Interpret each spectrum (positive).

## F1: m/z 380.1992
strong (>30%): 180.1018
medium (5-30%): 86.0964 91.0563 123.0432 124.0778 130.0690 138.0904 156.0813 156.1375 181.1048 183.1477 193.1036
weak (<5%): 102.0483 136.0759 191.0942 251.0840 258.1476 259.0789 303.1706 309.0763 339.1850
By mass alone: 156.0813 C11H10N+, 86.0964 C5H12N+. RT = 3.9 min

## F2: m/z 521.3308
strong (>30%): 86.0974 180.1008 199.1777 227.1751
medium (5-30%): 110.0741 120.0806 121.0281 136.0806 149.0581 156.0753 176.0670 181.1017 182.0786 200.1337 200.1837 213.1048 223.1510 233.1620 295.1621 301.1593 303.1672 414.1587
By mass alone: 120.0806 C8H10N+, 86.0974 C5H12N+. Commonly read as 86.0974 (leucine or isoleucine immonium), though other structures fit. RT = 4.0 min

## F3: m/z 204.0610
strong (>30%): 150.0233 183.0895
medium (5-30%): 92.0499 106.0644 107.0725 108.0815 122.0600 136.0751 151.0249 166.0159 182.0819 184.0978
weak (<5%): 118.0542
By mass alone: 92.0499 C6H6N+. RT = 4.0 min

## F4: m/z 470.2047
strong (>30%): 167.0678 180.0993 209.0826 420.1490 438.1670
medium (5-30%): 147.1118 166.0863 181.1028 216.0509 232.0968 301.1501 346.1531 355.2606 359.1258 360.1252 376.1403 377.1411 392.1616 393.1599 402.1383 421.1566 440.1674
Precursor loses C6H6 to 392.1616. RT = 4.0 min

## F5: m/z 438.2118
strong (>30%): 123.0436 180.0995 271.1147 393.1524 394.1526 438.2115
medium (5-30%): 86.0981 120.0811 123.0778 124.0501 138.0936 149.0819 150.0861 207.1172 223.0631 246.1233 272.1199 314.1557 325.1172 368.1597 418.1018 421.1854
Precursor loses NH3 to 421.1854, C2H7N to 393.1524. By mass alone: 120.0811 C8H10N+. RT = 4.0 min

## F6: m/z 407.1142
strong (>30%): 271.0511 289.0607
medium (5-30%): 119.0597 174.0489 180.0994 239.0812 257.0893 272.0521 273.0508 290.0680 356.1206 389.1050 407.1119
Candidate ion formulas, none certain: C15H20N4NaO8+ (score 0.19, explains 97%); C21H19N4O3S+ (score 0.11, explains 93%). Precursor loses H2O to 389.1050. RT = 4.0 min

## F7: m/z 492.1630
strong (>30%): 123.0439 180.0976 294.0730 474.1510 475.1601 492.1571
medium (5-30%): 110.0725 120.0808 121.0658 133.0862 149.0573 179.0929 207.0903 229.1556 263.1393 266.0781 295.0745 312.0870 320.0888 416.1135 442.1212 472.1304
Candidate ion formulas, none certain: C25H27NNaO8+ (score 0.17, explains 96%). Precursor loses H2O to 474.1510. By mass alone: 120.0808 C8H10N+. Commonly read as 120.0808 (phenylalanine immonium), though other structures fit. RT = 4.0 min

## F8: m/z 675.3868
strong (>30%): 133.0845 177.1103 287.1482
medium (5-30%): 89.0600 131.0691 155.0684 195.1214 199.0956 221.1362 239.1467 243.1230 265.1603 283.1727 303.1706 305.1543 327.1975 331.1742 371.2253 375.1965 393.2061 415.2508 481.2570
By mass alone: 89.0600 C4H9O2+. Commonly read as 89.0600 (polyethylene glycol unit), though other structures fit. RT = 4.0 min

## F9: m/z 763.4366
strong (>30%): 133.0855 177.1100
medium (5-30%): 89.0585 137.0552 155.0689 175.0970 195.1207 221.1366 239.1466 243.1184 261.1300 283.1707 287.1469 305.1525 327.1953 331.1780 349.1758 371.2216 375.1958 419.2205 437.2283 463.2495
By mass alone: 89.0585 C4H9O2+. Commonly read as 89.0585 (polyethylene glycol unit), though other structures fit. RT = 4.1 min

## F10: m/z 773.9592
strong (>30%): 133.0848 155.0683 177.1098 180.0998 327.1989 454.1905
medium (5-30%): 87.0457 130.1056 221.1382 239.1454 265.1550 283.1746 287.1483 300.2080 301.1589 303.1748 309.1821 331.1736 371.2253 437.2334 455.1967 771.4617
Not annotated. RT = 4.1 min

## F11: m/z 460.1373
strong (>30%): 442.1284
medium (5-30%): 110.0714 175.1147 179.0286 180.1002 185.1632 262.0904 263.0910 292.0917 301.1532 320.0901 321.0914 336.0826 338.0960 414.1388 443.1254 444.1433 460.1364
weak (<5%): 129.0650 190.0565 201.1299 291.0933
Candidate ion formulas, none certain: C18H26N3O9S+ (score 0.19, explains 89%). Precursor loses H2O to 442.1284. RT = 4.1 min

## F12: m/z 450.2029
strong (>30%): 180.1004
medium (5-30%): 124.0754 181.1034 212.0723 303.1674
Candidate ion formulas, none certain: C22H32N3O5S+ (score 0.11, explains 96%). RT = 4.1 min

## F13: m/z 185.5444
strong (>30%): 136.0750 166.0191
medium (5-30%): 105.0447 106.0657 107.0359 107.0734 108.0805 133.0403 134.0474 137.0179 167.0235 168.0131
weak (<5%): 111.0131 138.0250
Unknown. RT = 4.2 min

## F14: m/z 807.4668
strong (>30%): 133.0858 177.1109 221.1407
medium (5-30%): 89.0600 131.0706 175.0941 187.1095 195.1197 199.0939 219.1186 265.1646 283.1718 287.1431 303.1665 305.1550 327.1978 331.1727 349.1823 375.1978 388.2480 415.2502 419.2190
By mass alone: 89.0600 C4H9O2+. Commonly read as 89.0600 (polyethylene glycol unit), though other structures fit. RT = 4.2 min

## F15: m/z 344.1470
strong (>30%): 123.0442 [C7H7O2+]
medium (5-30%): 84.0810 [C5H10N+] 105.0353 110.0684 115.0513 124.0449 134.0707 137.0578 [C8H9O2+] 138.0863 141.0416 141.0557 [C7H9O3+] 163.0742 [C10H11O2+] 165.0912 [C10H13O2+] 166.1060 177.0883 180.0999 [C10H14NO2+] 194.0834 196.1542 207.1135 227.1453 256.1227 285.1541
Ion formula probably C19H22NO5+. (p = 0.60). RT = 4.2 min

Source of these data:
Organisms in the study include: Homo sapiens, Bacteria
Instrument: Orbitrap Fusion
Preparation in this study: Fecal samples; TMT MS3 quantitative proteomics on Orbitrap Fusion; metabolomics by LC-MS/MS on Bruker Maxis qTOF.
Study design: Fecal samples from patients with ulcerative colitis of varying endoscopic severity were profiled by metabolomics and TMT metaproteomics. The design compares severity groups (UC 1 to 5) based on clinical endoscopic scores.
Dataset: UC Severity Multiomics MSV000082094
Repository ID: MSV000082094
